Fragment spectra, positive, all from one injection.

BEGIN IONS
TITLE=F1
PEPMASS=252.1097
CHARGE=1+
93.108 4
117.055 4 C5H9O3+ (C5H5N5 lost)
136.062 100 C5H6N5+ (C5H8O3 lost)
195.036 15
216.138 9
221.030 5
224.214 5
234.149 42
235.153 4
252.108 5 C10H14N5O3+ precursor
END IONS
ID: C10H14N5O3+; most likely C10H13N5O3 as [M+H]+. No structure assigned. Observed at 3.8 min.
Possible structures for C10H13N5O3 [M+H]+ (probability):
cordycepin, Nc1ncnc2c1ncn2C1OC(CO)CC1O (30%)
Oxetanocin A, Nc1ncnc2c1ncn2C1OC(CO)C1CO (5%)
Deoxyadenosine, Nc1ncnc2c1ncn2C1CC(O)C(CO)O1 (3%)
other (62%)

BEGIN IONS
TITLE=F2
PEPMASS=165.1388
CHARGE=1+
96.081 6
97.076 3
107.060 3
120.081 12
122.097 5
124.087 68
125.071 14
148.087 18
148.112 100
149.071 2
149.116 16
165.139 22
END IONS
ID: C10H17N2+; most likely C10H16N2 as [M+H]+. No structure assigned. Observed at 3.9 min.

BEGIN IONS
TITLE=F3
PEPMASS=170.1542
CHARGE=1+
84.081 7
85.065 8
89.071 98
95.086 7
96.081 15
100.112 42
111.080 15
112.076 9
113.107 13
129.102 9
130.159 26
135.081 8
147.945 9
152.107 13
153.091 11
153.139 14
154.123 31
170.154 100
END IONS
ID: Best ion formula, uncertain: C10H20NO+. Observed at 3.8 min.

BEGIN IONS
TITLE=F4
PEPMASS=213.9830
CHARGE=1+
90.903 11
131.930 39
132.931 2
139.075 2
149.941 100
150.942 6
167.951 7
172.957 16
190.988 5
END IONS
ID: Likely inorganic or metal-containing ion. Observed at 3.8 min.

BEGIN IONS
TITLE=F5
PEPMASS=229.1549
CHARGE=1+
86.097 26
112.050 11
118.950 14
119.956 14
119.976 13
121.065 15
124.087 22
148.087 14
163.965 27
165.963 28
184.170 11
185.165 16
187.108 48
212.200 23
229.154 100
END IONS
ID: Best ion formula, uncertain: C11H21N2O3+. This ion alone may not settle the call. Observed at 3.9 min.

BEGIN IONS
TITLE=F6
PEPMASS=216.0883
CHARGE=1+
81.034 100 C5H5O+ (C5H5N5 lost)
82.037 3
92.901 3
121.065 3
133.927 22
151.938 63
169.949 4
174.954 10
216.088 4 C10H10N5O+ precursor
END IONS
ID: [M+H]+ of C10H9N5O; probably kinetin, c1coc(CNc2[nH]cnc3ncnc2-3)c1 or a near isomer. Class: Imidazopyrimidines. Observed at 4.0 min.
Possible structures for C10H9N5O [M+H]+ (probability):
kinetin, c1coc(CNc2[nH]cnc3ncnc2-3)c1 (38%)
N-(furan-2-ylmethyl)-1H-pyrazolo[5,4-d]pyrimidin-4-amine, c1coc(CN=c2ncnc3[nH][nH]cc2-3)c1 (4%)
3-(furan-2-ylmethyl)-7H-purin-6-imine, N=c1ncn(Cc2ccco2)c2nc[nH]c12 (4%)
other (54%)

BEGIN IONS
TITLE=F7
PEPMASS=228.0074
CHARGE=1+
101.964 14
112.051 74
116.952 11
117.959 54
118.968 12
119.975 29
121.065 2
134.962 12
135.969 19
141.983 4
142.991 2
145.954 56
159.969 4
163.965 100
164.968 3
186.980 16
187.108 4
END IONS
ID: Likely inorganic or metal-containing ion. Observed at 3.8 min.

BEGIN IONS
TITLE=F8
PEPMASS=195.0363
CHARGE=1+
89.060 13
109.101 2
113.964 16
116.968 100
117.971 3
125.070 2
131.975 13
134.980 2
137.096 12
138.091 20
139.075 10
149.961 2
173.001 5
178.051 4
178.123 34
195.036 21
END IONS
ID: Unknown. Observed at 3.9 min.

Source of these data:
Organism: Homo sapiens
MS platform: Q Exactive
Preparation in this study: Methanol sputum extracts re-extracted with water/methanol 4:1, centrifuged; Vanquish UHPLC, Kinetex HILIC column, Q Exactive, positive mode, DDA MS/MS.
Sample: extract: methanol, then water/methanol 4:1; material: sputum; method: HILIC positive DDA Q Exactive; clinical group: cystic fibrosis; treatment: tobramycin
Study: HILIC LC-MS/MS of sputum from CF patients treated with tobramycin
